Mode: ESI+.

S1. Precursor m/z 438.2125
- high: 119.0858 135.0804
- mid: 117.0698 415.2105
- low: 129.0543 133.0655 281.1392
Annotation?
Candidate ion formulas, none certain: C22H32NO8+ 0.77. The first would be C22H28O8 as [M+NH4]+. If C22H32NO8+: fragment formulas: 281.1392 C15H21O5+, 135.0804 C9H11O+, 133.0655 C9H9O+, 129.0543 C6H9O3+, 119.0858 C9H11+, 117.0698 C9H9+. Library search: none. Elutes at 34 s.

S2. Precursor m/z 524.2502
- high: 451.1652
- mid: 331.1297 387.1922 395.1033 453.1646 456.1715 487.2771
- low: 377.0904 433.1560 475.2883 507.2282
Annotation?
Ion formula probably C26H38NO10+. This ion alone may not settle the call. Some main peaks are unassigned, so the spectrum may be mixed. Elutes at 50 s.

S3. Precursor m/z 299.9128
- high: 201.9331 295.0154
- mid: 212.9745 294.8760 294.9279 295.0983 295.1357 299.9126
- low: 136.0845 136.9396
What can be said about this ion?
Likely inorganic or metal-containing ion. A better scan would help confirm this. Elutes at 25 s.

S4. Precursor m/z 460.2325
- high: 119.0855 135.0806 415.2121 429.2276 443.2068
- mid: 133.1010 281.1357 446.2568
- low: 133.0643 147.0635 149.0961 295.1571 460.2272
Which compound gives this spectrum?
C25H34NO7+; most likely C25H30O7 as [M+NH4]+. No structure assigned. Elutes at 44 s.
Annotated peaks: m/z 119.0855 C9H11+; m/z 133.0643 C9H9O+; m/z 133.1010 C10H13+; m/z 135.0806 C9H11O+; m/z 149.0961 C10H13O+; m/z 415.2121 C24H31O6+ loss of CH3NO; m/z 443.2068 C25H31O7+ loss of NH3

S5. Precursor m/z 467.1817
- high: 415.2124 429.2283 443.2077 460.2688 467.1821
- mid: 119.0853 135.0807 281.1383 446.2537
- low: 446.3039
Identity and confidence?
Small ions: 135.0807 C9H11O+, 119.0853 C9H11+. Formula: undetermined. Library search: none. Elutes at 44 s.

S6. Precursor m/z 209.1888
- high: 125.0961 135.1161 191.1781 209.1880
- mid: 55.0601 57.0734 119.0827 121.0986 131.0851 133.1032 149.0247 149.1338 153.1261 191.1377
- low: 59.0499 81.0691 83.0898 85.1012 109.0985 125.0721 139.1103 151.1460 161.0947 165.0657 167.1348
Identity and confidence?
Neutral losses: H2O to 191.1781, C4H8 to 153.1261. Small ions: 135.1161 C10H15+, 125.0961 C8H13O+, 85.1012 C6H13+, 81.0691 C6H9+, 59.0499 C3H7O+. Formula: undetermined. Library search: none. Elutes at 51 s.

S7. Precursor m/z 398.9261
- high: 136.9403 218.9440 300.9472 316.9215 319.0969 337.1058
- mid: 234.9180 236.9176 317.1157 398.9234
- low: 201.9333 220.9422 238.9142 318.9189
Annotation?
Likely inorganic or metal-containing ion. Elutes at 26 s.

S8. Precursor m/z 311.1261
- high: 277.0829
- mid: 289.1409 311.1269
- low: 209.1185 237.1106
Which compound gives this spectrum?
Ion formula probably C19H19O4+. May be an in-source fragment. Some main peaks are unassigned, so the spectrum may be mixed. Elutes at 29 s.

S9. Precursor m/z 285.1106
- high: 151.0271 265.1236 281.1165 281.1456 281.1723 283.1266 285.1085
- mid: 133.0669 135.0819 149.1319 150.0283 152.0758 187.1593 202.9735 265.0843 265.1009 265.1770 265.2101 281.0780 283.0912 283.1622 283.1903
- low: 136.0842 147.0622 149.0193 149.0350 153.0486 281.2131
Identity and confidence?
Small ions: 149.1319 C11H17+. Formula: undetermined. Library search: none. Elutes at 31 s.

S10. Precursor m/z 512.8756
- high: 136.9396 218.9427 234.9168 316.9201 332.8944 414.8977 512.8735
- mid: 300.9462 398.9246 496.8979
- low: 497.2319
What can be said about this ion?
Likely inorganic or metal-containing ion. Elutes at 24 s.

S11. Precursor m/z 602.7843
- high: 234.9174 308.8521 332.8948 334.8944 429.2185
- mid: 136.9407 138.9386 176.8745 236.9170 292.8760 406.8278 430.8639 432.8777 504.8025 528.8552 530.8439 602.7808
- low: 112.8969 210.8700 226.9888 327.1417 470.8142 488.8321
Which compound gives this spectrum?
Likely inorganic or metal-containing ion. Elutes at 27 s.

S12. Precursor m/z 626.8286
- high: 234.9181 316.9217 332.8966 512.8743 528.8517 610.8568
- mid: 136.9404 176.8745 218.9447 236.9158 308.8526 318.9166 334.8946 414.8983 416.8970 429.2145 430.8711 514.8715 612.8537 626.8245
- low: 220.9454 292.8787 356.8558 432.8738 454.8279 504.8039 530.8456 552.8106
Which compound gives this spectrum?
Likely inorganic or metal-containing ion. Elutes at 27 s.

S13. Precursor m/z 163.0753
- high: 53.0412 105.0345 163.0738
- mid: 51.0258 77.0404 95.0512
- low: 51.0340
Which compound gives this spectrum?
Ion formula probably C10H11O2+. A better scan would help confirm this. Elutes at 33 s.

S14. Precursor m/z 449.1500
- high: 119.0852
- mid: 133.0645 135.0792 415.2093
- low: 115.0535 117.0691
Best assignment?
Small ions: 119.0852 C9H11+, 117.0691 C9H9+. Formula: undetermined. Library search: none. Elutes at 49 s.

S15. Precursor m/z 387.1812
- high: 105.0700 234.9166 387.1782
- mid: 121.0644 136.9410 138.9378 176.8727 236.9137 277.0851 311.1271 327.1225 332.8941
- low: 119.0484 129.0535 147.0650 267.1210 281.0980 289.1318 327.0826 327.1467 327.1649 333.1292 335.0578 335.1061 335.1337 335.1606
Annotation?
C22H27O6+; most likely C22H26O6 as [M+H]+. No structure assigned. Elutes at 29 s.
Annotated peaks: m/z 105.0700 C8H9+; m/z 119.0484 C8H7O+; m/z 121.0644 C8H9O+; m/z 147.0650 C6H11O4+; m/z 267.1210 C14H19O5+ loss of C8H8O; m/z 311.1271 C19H19O4+ loss of C3H8O2; m/z 327.1225 C19H19O5+ loss of C3H8O; m/z 387.1782 C22H27O6+ precursor
Structure candidates for C22H26O6 [M+H]+, most likely first: Cc1ccc(C2OC3COC(c4ccc(C)cc4)OC3C(C(O)CO)O2)cc1: 0.43; Cc1ccc(C2OC3COC(c4ccccc4C)OC3C(C(O)CO)O2)cc1: 0.04; Cc1cccc(C2OC3COC(c4cccc(C)c4)OC3C(C(O)CO)O2)c1: 0.03; Cc1ccccc1C1OC2COC(c3ccccc3C)OC2C(C(O)CO)O1: 0.03; none of these: 0.47

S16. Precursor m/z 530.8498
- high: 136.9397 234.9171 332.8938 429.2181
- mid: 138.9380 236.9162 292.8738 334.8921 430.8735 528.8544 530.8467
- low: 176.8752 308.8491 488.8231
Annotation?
Likely inorganic or metal-containing ion. Elutes at 27 s.

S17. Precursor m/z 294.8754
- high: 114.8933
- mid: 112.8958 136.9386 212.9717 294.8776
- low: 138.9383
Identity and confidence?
Likely inorganic or metal-containing ion. Elutes at 25 s.

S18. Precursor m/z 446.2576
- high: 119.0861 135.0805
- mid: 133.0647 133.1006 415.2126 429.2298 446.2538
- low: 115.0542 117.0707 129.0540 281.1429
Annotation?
Neutral losses: NH3 to 429.2298. Candidate ion formulas, none certain: C22H40NO6S+ 0.84. The first would be C22H36O6S as [M+NH4]+. If C22H40NO6S+: fragments: 429.2298 C22H37O6S+, 415.2126 C21H35O6S+, 281.1429 C12H25O5S+, 135.0805 C9H11O+, 133.1006 C10H13+, 133.0647 C9H9O+, 129.0540 C6H9O3+, 119.0861 C9H11+, 117.0707 C9H9+, 115.0542 C9H7+. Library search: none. Elutes at 44 s.

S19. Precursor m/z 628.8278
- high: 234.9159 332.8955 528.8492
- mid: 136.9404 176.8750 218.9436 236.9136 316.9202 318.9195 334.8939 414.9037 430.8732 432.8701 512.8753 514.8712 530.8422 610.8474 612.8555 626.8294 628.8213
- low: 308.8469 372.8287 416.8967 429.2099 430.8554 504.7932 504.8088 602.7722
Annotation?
Likely inorganic or metal-containing ion. Elutes at 27 s.

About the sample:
Organism: Mus musculus
Genotype: Abca1/Abcg1 double knockout, rod specific
Material: retinal tissue
Time: 1 year old
Project: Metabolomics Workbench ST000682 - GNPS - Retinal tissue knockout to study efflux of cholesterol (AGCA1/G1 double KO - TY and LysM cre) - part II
